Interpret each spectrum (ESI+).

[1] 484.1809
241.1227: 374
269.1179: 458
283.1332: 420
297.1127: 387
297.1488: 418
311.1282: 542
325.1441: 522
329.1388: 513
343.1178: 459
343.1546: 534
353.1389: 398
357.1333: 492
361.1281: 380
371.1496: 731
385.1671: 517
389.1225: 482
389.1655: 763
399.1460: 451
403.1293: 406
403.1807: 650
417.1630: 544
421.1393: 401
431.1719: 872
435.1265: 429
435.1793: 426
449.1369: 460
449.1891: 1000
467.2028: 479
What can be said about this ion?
Best ion formula, uncertain: C22H30NO11+. Retention 345 s.

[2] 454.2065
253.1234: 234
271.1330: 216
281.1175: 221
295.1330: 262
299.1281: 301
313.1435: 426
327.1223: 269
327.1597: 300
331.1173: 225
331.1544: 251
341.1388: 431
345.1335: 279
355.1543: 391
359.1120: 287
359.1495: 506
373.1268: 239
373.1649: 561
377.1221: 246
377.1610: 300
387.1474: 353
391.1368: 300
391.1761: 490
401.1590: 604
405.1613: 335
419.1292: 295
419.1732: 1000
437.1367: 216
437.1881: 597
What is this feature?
C22H32NO9+; most likely C22H28O9 as [M+NH4]+. No structure assigned. Retention 350 s.

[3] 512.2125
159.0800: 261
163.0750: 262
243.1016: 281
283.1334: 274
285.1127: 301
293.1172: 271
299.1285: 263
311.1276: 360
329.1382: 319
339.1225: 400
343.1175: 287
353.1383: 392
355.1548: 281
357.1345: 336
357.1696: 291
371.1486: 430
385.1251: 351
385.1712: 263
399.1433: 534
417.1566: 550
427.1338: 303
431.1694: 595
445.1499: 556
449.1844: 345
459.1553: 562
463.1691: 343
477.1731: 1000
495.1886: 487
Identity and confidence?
The ion is C24H34NO11+. This scan alone may not settle the call. Retention 352 s.

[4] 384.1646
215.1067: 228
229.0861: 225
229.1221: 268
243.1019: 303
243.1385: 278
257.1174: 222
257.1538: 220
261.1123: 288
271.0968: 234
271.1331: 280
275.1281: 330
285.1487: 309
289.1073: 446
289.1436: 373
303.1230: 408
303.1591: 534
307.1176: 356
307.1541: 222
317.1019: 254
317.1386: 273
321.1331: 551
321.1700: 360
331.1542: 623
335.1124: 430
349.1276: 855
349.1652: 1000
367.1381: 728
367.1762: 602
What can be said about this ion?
C18H26NO8+; most likely C18H22O8 as [M+NH4]+. No structure assigned. Retention 353 s.

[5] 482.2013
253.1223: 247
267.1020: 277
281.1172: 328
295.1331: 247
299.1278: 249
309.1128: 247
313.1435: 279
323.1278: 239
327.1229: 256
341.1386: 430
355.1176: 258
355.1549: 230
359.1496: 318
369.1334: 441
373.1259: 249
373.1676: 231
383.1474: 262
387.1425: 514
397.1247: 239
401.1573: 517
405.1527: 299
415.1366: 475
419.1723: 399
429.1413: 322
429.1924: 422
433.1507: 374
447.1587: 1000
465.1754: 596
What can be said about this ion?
C23H32NO10+; most likely C23H28O10 as [M+NH4]+. No structure assigned. Retention 356 s.

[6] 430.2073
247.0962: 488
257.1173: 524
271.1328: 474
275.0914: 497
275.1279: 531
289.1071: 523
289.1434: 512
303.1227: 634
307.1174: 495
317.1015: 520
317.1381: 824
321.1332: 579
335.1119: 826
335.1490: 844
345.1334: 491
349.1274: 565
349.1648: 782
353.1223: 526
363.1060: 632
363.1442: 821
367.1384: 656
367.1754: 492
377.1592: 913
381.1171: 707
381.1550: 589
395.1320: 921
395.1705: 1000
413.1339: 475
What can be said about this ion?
C20H32NO9+; most likely C20H28O9 as [M+NH4]+. No structure assigned. Retention 357 s.

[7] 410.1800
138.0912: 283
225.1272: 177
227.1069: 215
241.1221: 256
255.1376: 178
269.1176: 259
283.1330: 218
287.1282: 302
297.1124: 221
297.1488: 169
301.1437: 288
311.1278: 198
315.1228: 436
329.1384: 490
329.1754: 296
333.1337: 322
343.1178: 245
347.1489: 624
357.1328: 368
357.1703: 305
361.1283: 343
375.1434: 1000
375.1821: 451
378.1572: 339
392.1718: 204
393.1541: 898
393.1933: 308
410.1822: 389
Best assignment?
The ion is C20H28NO8+. Retention 357 s.

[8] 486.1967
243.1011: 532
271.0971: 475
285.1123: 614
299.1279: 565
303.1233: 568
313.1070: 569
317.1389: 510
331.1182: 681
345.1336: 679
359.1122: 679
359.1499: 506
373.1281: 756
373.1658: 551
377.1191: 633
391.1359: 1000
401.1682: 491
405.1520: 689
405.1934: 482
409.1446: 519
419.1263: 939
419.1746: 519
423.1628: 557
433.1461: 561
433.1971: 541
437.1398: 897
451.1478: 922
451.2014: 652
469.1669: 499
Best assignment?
The ion is C22H32NO11+. Retention 363 s.

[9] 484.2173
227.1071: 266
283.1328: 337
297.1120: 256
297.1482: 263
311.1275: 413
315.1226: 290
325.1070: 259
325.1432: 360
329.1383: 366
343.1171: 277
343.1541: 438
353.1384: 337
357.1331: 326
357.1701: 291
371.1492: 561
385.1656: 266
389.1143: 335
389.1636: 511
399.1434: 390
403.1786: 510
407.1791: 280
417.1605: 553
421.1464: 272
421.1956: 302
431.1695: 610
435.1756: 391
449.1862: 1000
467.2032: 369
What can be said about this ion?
The ion is C23H34NO10+. Retention 363 s.

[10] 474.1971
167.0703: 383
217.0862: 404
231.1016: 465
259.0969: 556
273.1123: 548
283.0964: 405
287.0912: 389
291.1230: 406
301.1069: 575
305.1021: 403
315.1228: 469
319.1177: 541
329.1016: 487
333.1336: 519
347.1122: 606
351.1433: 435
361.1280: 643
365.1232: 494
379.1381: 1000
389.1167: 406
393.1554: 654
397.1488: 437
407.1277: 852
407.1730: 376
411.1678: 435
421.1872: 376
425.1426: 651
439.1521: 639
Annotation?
C21H32NO11+; most likely C21H28O11 as [M+NH4]+. No structure assigned. Retention 364 s.

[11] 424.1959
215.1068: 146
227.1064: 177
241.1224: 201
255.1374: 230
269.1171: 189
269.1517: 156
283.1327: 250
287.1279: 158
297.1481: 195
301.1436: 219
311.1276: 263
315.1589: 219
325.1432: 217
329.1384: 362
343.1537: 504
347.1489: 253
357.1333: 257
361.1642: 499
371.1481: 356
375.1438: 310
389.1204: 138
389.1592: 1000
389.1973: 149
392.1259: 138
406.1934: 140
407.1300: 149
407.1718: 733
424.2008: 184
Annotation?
C21H30NO8+; most likely C21H26O8 as [M+NH4]+. No structure assigned. Retention 367 s.

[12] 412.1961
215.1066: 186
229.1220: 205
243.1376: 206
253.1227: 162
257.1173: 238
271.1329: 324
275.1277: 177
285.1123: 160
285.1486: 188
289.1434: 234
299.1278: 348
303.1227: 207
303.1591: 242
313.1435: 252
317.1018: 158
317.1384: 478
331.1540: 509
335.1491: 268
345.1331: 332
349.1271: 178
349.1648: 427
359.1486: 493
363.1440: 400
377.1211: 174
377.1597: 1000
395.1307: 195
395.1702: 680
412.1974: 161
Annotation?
C20H30NO8+; most likely C20H26O8 as [M+NH4]+. No structure assigned. Retention 367 s.

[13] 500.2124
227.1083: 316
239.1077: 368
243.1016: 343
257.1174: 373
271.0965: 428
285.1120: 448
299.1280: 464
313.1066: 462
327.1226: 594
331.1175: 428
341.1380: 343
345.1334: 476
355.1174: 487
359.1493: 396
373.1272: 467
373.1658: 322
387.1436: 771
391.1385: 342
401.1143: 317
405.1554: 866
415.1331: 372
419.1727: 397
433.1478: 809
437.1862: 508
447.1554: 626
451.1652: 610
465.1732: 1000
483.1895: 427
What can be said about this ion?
C23H34NO11+; most likely C23H30O11 as [M+NH4]+. No structure assigned. Retention 368 s.

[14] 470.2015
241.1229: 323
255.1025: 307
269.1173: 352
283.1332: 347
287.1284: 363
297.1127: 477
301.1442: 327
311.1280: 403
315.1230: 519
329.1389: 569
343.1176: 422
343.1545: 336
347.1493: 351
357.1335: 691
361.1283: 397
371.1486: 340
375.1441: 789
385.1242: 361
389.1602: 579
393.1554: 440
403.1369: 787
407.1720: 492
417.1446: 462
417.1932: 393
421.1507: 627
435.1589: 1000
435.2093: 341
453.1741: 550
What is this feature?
C22H32NO10+; most likely C22H28O10 as [M+NH4]+. No structure assigned. Retention 369 s.
Peaks: 421.1507 C21H25O9+ loss of CH7NO; 407.1720 C21H27O8+ loss of CH5NO2; 393.1554 C20H25O8+ loss of C2H7NO2; 389.1602 C21H25O7+ loss of CH7NO3; 375.1441 C20H23O7+ loss of C2H9NO3; 357.1335 C20H21O6+; 347.1493 C19H23O6+; 343.1545 C20H23O5+; 329.1389 C19H21O5+; 311.1280 C19H19O4+; 301.1442 C18H21O4+; 287.1284 C17H19O4+; 255.1025 C16H15O3+; 241.1229 C16H17O2+

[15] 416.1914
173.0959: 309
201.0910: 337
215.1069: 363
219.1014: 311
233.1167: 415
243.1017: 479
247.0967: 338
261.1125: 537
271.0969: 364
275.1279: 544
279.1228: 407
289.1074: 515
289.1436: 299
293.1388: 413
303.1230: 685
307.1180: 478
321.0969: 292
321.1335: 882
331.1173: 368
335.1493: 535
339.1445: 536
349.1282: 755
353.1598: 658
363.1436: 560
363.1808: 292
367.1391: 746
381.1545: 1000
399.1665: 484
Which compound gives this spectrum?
C19H30NO9+; most likely C19H26O9 as [M+NH4]+. No structure assigned. Retention 369 s.
Peaks: 399.1665 C19H27O9+ loss of NH3; 367.1391 C18H23O8+ loss of CH7NO; 353.1598 C18H25O7+ loss of CH5NO2; 339.1445 C17H23O7+ loss of C2H7NO2; 335.1493 C18H23O6+ loss of CH7NO3; 321.1335 C17H21O6+ loss of C2H9NO3; 307.1180 C16H19O6+; 303.1230 C17H19O5+; 293.1388 C16H21O5+; 289.1436 C17H21O4+; 289.1074 C16H17O5+; 279.1228 C15H19O5+; 275.1279 C16H19O4+; 271.0969 C16H15O4+; 219.1014 C13H15O3+; 215.1069 C14H15O2+; 201.0910 C13H13O2+; 173.0959 C12H13O+

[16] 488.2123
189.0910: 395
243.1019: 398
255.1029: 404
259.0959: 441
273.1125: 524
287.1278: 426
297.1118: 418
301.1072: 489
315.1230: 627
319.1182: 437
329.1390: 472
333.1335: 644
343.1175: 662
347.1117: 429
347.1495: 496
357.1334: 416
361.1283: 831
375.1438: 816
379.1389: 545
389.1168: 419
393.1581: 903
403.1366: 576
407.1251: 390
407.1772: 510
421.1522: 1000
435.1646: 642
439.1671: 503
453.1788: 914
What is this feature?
C22H34NO11+; most likely C22H30O11 as [M+NH4]+. No structure assigned. Retention 369 s.

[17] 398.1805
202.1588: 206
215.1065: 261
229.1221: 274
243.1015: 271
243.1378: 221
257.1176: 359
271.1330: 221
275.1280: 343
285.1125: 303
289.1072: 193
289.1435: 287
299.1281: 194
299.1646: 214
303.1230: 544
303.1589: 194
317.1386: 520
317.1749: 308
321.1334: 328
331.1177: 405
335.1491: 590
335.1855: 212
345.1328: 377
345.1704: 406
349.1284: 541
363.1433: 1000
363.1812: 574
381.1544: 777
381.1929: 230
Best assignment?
The ion is C19H28NO8+. Retention 370 s.
Peaks: 349.1284 C18H21O7+ loss of CH7NO; 335.1491 C18H23O6+ loss of CH5NO2; 321.1334 C17H21O6+ loss of C2H7NO2; 317.1386 C18H21O5+ loss of CH7NO3; 303.1230 C17H19O5+ loss of C2H9NO3; 299.1281 C18H19O4+ loss of CH9NO4; 289.1435 C17H21O4+; 289.1072 C16H17O5+; 285.1125 C17H17O4+; 275.1280 C16H19O4+; 271.1330 C17H19O3+; 257.1176 C16H17O3+; 229.1221 C15H17O2+; 215.1065 C14H15O2+; 202.1588 C14H20N+

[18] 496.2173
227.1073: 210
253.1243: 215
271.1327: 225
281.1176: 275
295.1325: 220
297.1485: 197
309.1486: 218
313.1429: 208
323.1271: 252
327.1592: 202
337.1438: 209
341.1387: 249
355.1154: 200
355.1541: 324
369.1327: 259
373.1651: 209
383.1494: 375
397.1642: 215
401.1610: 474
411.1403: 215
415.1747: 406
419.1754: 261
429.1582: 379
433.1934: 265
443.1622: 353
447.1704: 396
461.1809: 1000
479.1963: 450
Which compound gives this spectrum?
C24H34NO10+; most likely C24H30O10 as [M+NH4]+. No structure assigned. Retention 370 s.

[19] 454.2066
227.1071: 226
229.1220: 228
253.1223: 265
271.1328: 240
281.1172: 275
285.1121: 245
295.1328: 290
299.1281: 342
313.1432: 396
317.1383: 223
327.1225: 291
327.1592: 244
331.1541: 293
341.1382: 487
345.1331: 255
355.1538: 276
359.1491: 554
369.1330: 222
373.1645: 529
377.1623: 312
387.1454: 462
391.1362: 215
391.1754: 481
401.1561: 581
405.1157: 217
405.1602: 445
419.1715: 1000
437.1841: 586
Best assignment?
C22H32NO9+; most likely C22H28O9 as [M+NH4]+. No structure assigned. Retention 374 s.

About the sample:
Source given for the study: environmental samples
Instrument: Q Exactive
Preparation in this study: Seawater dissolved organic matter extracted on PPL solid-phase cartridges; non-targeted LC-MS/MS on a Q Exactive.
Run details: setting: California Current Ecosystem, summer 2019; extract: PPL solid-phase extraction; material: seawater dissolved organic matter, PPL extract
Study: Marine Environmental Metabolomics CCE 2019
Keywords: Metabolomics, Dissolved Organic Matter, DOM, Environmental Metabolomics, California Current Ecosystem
